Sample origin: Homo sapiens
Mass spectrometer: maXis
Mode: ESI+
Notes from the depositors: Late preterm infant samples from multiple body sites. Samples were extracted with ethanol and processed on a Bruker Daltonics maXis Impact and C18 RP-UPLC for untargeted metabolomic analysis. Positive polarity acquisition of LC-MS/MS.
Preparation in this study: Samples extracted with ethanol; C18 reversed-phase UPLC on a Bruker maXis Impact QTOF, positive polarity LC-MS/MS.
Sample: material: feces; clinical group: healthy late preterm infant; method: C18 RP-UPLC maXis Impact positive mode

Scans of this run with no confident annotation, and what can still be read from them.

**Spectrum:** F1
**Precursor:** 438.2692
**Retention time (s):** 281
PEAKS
95.087/8% "C7H11+"
107.086/10% "C8H11+"
109.102/11% "C8H13+"
131.088/9% "C10H11+"
133.101/10% "C10H13+"
145.103/16% "C11H13+"
147.119/14% "C11H15+"
157.102/21% "C12H13+"
159.119/15% "C12H15+"
171.116/15%
173.133/15% "C13H17+"
175.149/8% "C13H19+"
187.149/9% "C14H19+"
199.151/14%
201.066/15%
213.165/15% "C16H21+"
225.163/11% "C17H21+"
239.182/8%
281.228/100% "C21H29+"
282.230/17%
299.140/19%
377.160/10%
401.308/27%
402.249/15% "C24H36NO2S+ (loss of 2 H2O)"
420.260/11% "C24H38NO3S+ (loss of H2O)"
435.242/26%
435.274/29%
436.271/12%
ID: C24H40NO4S+; most likely C24H39NO4S as [M+H]+. No structure assigned. Likely class: Steroids and steroid derivatives. (p = 0.82)

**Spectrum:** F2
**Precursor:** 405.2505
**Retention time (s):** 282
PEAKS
79.056/8% "C6H7+"
81.071/9% "C6H9+"
83.086/16% "C6H11+"
97.102/52% "C7H13+"
101.061/4%
105.033/6% "C7H5O+"
107.086/16% "C8H11+"
109.102/6% "C8H13+"
125.097/100% "C8H13O+"
126.102/7%
135.082/8% "C9H11O+"
143.108/9% "C8H15O2+"
149.061/10% "C9H9O2+"
153.093/21% "C9H13O2+"
157.103/4%
163.076/8% "C10H11O2+"
171.103/41% "C9H15O3+"
189.113/59% "C9H17O4+"
190.117/4%
217.145/62% "C11H21O4+"
218.149/8%
227.129/53% "C12H19O4+"
228.134/7%
245.139/61% "C12H21O5+"
246.143/10%
369.229/14% "C20H33O6+ (loss of 2 H2O)"
387.240/49% "C20H35O7+ (loss of H2O)"
388.242/8%
ID: Ion formula probably C20H37O8+.

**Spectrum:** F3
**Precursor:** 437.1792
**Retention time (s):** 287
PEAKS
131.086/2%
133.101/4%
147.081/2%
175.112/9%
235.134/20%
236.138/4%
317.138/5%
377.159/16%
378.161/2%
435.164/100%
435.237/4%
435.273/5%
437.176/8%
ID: C20H30NaO9+; most likely C20H30O9 as [M+Na]+. No structure assigned.

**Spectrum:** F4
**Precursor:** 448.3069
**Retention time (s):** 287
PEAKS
97.102/22% "C7H13+"
106.065/10% "C7H8N+"
107.087/10% "C8H11+"
109.101/11% "C8H13+"
119.086/19% "C9H11+"
125.097/43% "C8H13O+"
133.102/22% "C10H13+"
145.102/11% "C11H13+"
149.096/14% "C10H13O+"
157.102/12% "C12H13+"
158.083/17% "C7H12NO3+"
159.119/18% "C12H15+"
160.043/12%
171.103/38% "C9H15O3+"
189.113/61% "C9H17O4+"
197.135/17% "C15H17+"
199.150/20% "C15H19+"
209.130/10%
213.167/18% "C16H21+"
227.131/71% "C12H19O4+"
227.184/10% "C17H23+"
245.139/100% "C12H21O5+"
319.242/16% "C24H31+"
337.255/49% "C24H33O+"
338.255/13%
412.285/28% "C26H38NO3+ (loss of 2 H2O)"
413.287/10%
415.236/23%
ID: Ion formula C26H42NO5+; adduct and structure open. Likely class: Steroids and steroid derivatives. A better scan would help confirm this. (p = 0.98)

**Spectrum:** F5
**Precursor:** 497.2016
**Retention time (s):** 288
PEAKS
117.071/6% "C9H9+"
126.022/5%
131.085/3%
133.102/3%
147.116/3%
157.102/3%
159.117/3%
161.132/4%
175.112/8%
189.163/2%
201.164/4%
208.067/4%
215.182/3%
235.136/3%
253.196/3%
257.116/3%
259.095/100% "C13H16NaO4+"
260.099/14%
261.110/58% "C13H18NaO4+"
262.114/8%
317.138/5% "C16H22NaO5+"
339.268/5%
377.159/12%
437.179/14% "C20H30NaO9+ (loss of C2H4O2)"
438.186/5%
464.285/17%
465.293/3%
497.202/16% "C22H34NaO11+ precursor"
ID: Ion formula probably C22H34NaO11+. A better scan would help confirm this. (p = 0.77)

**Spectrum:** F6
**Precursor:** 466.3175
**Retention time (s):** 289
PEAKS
107.086/20% "C8H11+"
119.086/23% "C9H11+"
121.102/29% "C9H13+"
126.022/100%
133.102/28% "C10H13+"
135.117/26% "C10H15+"
147.118/35% "C11H15+"
149.133/23% "C11H17+"
159.119/30% "C12H15+"
161.134/19% "C12H17+"
173.133/18% "C13H17+"
175.149/27% "C13H19+"
177.127/30% "C12H17O+"
185.134/24% "C14H17+"
189.164/19% "C14H21+"
201.165/79% "C15H21+"
202.169/19%
208.064/53%
213.164/21% "C16H21+"
215.180/62% "C16H23+"
227.146/20% "C16H19O+"
259.094/18%
321.259/25% "C24H33+"
337.254/52% "C24H33O+"
339.272/34% "C24H35O+"
371.258/45% "C24H35O3+ (loss of C2H9NO3)"
412.284/44%
464.283/71%
ID: Ion formula probably C26H44NO6+. Likely class: Steroids and steroid derivatives. (p = 0.65)

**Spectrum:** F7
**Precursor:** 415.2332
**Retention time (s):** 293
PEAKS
81.070/13% "C6H9+"
83.086/17% "C6H11+"
95.087/12% "C7H11+"
97.102/57% "C7H13+"
105.073/8%
107.085/31% "C8H11+"
109.102/19% "C8H13+"
123.081/11% "C8H11O+"
125.096/100% "C8H13O+"
133.100/19% "C10H13+"
135.080/13% "C9H11O+"
135.117/15% "C10H15+"
145.102/12% "C11H13+"
153.092/11% "C9H13O2+"
157.103/16% "C12H13+"
159.119/14% "C12H15+"
163.111/9% "C11H15O+"
171.103/34% "C9H15O3+"
172.104/8%
175.111/16% "C12H15O+"
189.113/46% "C9H17O4+"
223.129/9%
227.129/58% "C12H19O4+"
235.134/11% "C14H19O3+"
261.110/12%
397.220/14%
412.315/8%
415.236/32% "C21H35O8+ precursor"
ID: Ion formula C21H35O8+; adduct and structure open. A better scan would help confirm this. (p = 0.90)

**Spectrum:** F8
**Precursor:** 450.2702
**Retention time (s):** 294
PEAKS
97.065/10% "C6H9O+"
97.102/11% "C7H13+"
107.086/10% "C8H11+"
109.101/11% "C8H13+"
119.086/14% "C9H11+"
121.101/12% "C9H13+"
125.096/46% "C8H13O+"
145.102/19% "C11H13+"
159.116/10% "C12H15+"
171.101/28% "C9H15O3+"
174.060/12%
175.112/13% "C12H15O+"
189.113/50% "C9H17O4+"
197.134/11% "C15H17+"
227.129/100% "C12H19O4+"
228.131/12%
241.159/10% "C17H21O+"
245.139/54% "C12H21O5+"
267.176/13%
268.185/18%
269.187/10%
337.254/10%
377.283/10%
395.296/65%
396.299/18%
397.220/17% "C21H33O7+ (loss of 2 H2O + NH3)"
413.309/23%
415.235/35% "C21H35O8+ (loss of H2O + NH3)"
ID: Ion formula probably C21H40NO9+.

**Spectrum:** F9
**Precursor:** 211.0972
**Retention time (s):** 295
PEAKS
77.039/8% "C6H5+ phenyl"
79.055/3%
81.070/3%
93.072/3%
95.050/13% "C6H7O+"
105.034/100% "C7H5O+ benzoyl"
106.039/3%
107.086/3%
109.065/3%
131.088/2%
149.061/60% "C9H9O2+ (loss of C2H6O2)"
150.060/4%
ID: [M+H]+ of C11H14O4, probably 2-(2-Hydroxyethoxy)ethyl benzoate, O=C(OCCOCCO)c1ccccc1. Likely class: Benzene and substituted derivatives. (p = 0.74).
Ranked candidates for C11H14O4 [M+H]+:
74% 2-(2-Hydroxyethoxy)ethyl benzoate, O=C(OCCOCCO)c1ccccc1
26% none of these

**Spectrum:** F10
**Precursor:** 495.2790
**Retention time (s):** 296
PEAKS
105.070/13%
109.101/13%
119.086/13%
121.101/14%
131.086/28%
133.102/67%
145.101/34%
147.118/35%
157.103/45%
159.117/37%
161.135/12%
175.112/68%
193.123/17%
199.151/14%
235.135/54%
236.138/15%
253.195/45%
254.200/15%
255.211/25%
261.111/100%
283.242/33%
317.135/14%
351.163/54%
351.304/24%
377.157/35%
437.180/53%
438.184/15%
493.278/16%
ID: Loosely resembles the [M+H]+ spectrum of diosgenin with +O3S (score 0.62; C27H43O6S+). Candidate ion formulas, none certain: C30H39O6+, score 0.45.

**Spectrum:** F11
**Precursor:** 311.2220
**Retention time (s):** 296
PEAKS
79.055/7% "C6H7+"
81.034/4% "C5H5O+"
81.071/6% "C6H9+"
91.056/5% "C7H7+"
93.070/6% "C7H9+"
95.050/7% "C6H7O+"
105.034/32% "C7H5O+"
105.071/4% "C8H9+"
107.084/8%
111.081/4% "C7H11O+"
117.071/4%
121.101/7% "C9H13+"
123.079/5%
125.097/7% "C8H13O+"
131.090/4%
133.103/4% "C10H13+"
135.117/6% "C10H15+"
137.097/5% "C9H13O+"
139.113/9% "C9H15O+"
145.100/10%
147.081/5% "C10H11O+"
147.117/4% "C11H15+"
149.060/100% "C9H9O2+"
149.096/5% "C10H13O+"
165.128/8% "C11H17O+"
177.128/4% "C12H17O+"
293.211/14% "C18H29O3+ (loss of H2O)"
294.221/4%
ID: C18H31O4+; most likely C18H30O4 as [M+H]+. No structure assigned. (p = 0.85)

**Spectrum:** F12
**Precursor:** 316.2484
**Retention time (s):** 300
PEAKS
85.029/7% "C4H5O2+"
105.034/32% "C7H5O+"
106.037/3%
147.117/2%
149.060/100% "C9H9O2+"
150.064/11%
ID: Ion formula probably C17H34NO4+. (p = 0.69)

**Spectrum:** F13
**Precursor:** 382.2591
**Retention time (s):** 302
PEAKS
81.071/10% "C6H9+"
85.030/31% "C4H5O2+"
91.055/8% "C7H7+"
95.047/5%
95.085/11% "C7H11+"
103.039/7% "C4H7O3+"
109.066/8% "C7H9O+"
109.101/8% "C8H13+"
113.061/5% "C6H9O2+"
119.085/9% "C9H11+"
121.101/5% "C9H13+"
135.117/21% "C10H15+"
144.101/19% "C7H14NO2+"
145.103/9%
147.116/8% "C11H15+"
149.058/9%
149.136/7%
151.077/6% "C9H11O2+"
159.118/11% "C12H15+"
161.133/21% "C12H17+"
162.121/5%
173.045/14% "C7H9O5+"
193.128/5%
232.118/100% "C10H18NO5+"
233.077/32%
233.124/11%
234.083/8%
382.259/33% "C21H36NO5+ precursor"
ID: A weak lead: CAR 14:3;O, C21H35NO5, [M+H]+. (p = 0.55)

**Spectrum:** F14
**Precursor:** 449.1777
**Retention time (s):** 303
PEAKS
95.087/2% "C7H11+"
97.101/2% "C7H13+"
106.065/2%
107.085/2%
109.102/2% "C8H13+"
121.101/3%
125.094/3% "C6H14NaO+"
133.101/2%
139.113/3% "C9H15O+"
149.060/2%
149.096/2%
157.101/2%
174.057/3%
189.113/2% "C9H17O4+"
203.129/4% "C10H19O4+"
213.165/2%
227.129/6%
233.077/2%
241.144/3%
245.139/4%
259.156/5%
275.108/2% "C19H15O2+"
276.113/5%
333.094/24% "C15H18NaO7+"
334.098/5%
446.245/16%
447.243/5%
449.179/100% "C21H30NaO9+ precursor"
ID: Ion formula probably C21H30NaO9+. A better scan would help confirm this. (p = 0.80)

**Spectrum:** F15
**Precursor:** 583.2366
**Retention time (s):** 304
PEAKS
95.050/6% "C6H7O+"
117.069/4%
125.096/3%
143.086/23%
155.087/3%
159.116/5%
183.116/4%
201.127/26%
202.132/7%
261.150/6%
283.131/5% "C16H20NaO3+"
297.123/15% "C11H21O9+"
298.127/5%
299.140/3%
343.149/11%
344.160/3%
403.173/23% "C20H28NaO7+"
404.176/5%
463.193/37% "C22H32NaO9+"
464.199/7%
523.216/71% "C24H36NaO11+ (loss of C2H4O2)"
524.219/16%
525.221/4%
558.013/3%
580.356/3%
581.323/4%
581.363/4%
583.238/100% "C26H40NaO13+ precursor"
ID: C26H40NaO13+; most likely C26H40O13 as [M+Na]+. No structure assigned. (p = 0.71)
